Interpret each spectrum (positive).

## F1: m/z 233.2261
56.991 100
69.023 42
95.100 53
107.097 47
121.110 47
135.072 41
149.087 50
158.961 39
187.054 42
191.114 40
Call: No confident formula. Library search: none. Eluted at 2398 s.

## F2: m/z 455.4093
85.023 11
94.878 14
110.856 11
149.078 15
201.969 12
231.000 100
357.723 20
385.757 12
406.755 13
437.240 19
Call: No confident formula. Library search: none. Eluted at 2391 s.

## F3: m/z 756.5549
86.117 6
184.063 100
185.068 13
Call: Composition C42H79NO8P+; not identified further. This scan alone may not settle the call. Eluted at 2391 s.

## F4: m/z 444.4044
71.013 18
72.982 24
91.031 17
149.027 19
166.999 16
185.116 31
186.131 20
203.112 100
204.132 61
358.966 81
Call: Best ion formula, uncertain: C26H54NO4+. Much of the strong signal is not assigned to this ion. Eluted at 2397 s.

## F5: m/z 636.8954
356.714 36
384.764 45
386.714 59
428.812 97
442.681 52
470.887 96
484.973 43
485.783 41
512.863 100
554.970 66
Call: Reads as inorganic or metal-containing ion. Eluted at 2394 s.

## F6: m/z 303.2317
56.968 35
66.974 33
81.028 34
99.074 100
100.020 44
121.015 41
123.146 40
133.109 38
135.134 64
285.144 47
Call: Best ion formula, uncertain: C20H31O2+. Much of the strong signal is not assigned to this ion. Eluted at 2396 s.

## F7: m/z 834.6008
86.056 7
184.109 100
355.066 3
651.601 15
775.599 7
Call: Tentatively the lipid PC 40:6 (C48H84NO8P, [M+H]+). This scan alone may not settle the call. Eluted at 2397 s.
Peaks: 184.109: C6H19NO3P+; 775.599: C47H84O6P+ (loss of CHNO2)

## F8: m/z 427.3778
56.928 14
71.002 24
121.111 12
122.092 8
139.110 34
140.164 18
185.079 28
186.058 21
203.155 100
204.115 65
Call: Composition C26H51O4+; not identified further. This scan alone may not settle the call. Much of the strong signal is not assigned to this ion. Eluted at 2393 s.

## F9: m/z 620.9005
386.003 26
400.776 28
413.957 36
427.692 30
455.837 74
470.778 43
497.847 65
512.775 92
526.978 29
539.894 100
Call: Reads as inorganic or metal-containing ion. Eluted at 2389 s.

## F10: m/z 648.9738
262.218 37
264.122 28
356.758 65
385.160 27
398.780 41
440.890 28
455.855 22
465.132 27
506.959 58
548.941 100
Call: Reads as inorganic or metal-containing ion. Eluted at 2392 s.

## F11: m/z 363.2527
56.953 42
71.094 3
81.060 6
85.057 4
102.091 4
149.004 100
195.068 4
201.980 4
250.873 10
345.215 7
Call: Composition C22H35O4+; not identified further. This scan alone may not settle the call. Much of the strong signal is not assigned to this ion. Eluted at 2390 s.

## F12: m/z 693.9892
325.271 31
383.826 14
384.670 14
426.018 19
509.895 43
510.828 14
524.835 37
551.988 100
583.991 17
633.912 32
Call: Reads as inorganic or metal-containing ion. Eluted at 2397 s.

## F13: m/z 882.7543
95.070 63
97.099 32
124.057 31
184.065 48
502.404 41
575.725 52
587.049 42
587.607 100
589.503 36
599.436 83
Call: Best ion formula, uncertain: C56H100NO6+. Eluted at 2389 s.

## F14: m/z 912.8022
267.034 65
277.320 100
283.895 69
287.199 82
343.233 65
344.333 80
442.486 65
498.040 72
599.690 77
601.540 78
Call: Best ion formula, uncertain: C58H106NO6+. Eluted at 2392 s.

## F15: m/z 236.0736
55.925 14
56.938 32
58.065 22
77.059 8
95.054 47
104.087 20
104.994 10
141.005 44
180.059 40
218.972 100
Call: Precursor loses C2H8NO4P to 95.054. No confident formula. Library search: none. Eluted at 2393 s.

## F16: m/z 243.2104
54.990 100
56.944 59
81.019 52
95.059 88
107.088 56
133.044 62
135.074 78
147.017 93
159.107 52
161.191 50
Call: No confident formula. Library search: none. Eluted at 2394 s.

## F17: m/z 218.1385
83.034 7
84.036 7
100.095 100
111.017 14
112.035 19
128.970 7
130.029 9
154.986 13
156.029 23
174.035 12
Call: Best ion formula, uncertain: C10H20NO4+. This scan alone may not settle the call. Much of the strong signal is not assigned to this ion. Eluted at 2390 s.

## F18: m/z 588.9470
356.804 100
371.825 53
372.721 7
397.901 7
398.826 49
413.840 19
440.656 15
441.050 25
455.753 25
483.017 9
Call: Reads as inorganic or metal-containing ion. Eluted at 2397 s.

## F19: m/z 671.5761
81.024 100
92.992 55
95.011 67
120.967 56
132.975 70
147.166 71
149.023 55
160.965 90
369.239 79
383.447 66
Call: Best ion formula, uncertain: C47H75O2+. Another ion of the same compound would help confirm this. Eluted at 2392 s.

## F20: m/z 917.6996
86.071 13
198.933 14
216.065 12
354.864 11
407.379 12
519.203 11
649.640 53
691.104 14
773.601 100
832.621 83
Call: Best ion formula, uncertain: C57H98KO6+. Another ion of the same compound would help confirm this. Eluted at 2391 s.

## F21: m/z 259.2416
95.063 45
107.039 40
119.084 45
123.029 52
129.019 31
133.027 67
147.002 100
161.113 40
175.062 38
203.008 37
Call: No confident formula. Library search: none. Eluted at 2394 s.

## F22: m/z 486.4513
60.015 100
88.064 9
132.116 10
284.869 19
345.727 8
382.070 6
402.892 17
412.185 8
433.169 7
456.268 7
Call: Best ion formula, uncertain: C29H60NO4+. Much of the strong signal is not assigned to this ion. Eluted at 2394 s.

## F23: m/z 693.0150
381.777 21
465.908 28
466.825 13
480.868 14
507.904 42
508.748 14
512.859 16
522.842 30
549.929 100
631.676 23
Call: Reads as inorganic or metal-containing ion. Eluted at 2396 s.

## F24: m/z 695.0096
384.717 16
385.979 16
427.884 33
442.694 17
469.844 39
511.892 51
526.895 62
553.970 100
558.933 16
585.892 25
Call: Reads as inorganic or metal-containing ion. Eluted at 2397 s.

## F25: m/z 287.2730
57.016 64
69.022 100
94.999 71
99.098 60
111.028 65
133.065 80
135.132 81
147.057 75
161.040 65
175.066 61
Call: No confident formula. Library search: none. Eluted at 2397 s.

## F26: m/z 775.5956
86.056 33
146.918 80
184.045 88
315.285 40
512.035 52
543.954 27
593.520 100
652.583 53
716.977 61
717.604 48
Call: Likely the lipid PC 34:2 (C42H80NO8P, [M+NH4]+). Much of the strong signal is not assigned to this ion. Eluted at 2393 s.

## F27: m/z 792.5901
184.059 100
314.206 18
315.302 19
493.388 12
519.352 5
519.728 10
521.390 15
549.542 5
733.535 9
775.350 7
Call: Likely the lipid PC 38:4 (C46H84NO8P, [M+H-H2O]+). Eluted at 2390 s.
Peaks: 184.059: C8H10NO4+

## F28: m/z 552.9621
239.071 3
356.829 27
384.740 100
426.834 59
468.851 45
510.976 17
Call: Reads as inorganic or metal-containing ion. Eluted at 2393 s.

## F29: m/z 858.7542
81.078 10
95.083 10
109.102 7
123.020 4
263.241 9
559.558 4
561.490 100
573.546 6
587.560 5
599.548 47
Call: Composition C54H100NO6+; not identified further. Eluted at 2397 s.

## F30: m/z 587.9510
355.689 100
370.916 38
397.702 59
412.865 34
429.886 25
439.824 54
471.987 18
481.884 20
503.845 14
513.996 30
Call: Reads as inorganic or metal-containing ion. Eluted at 2393 s.

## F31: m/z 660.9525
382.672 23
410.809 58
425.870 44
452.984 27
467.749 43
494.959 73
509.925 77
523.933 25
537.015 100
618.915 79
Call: Reads as inorganic or metal-containing ion. Eluted at 2393 s.

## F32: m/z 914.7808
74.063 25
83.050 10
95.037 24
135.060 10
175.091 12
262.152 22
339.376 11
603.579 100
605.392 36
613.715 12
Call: Best ion formula, uncertain: C57H104NO7+. Another ion of the same compound would help confirm this. Eluted at 2394 s.

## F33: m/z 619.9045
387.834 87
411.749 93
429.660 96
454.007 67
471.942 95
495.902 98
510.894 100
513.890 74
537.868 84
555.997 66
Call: Reads as inorganic or metal-containing ion. Eluted at 2397 s.

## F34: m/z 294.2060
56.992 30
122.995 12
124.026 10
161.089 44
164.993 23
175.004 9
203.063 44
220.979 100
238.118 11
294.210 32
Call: Composition C17H28NO3+; not identified further. This scan alone may not settle the call. Much of the strong signal is not assigned to this ion. Eluted at 2397 s.

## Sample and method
Source: Homo sapiens
Acquired on: Orbitrap Eclipse
Method: MS/MS in quadrupole linear ion trap
Material: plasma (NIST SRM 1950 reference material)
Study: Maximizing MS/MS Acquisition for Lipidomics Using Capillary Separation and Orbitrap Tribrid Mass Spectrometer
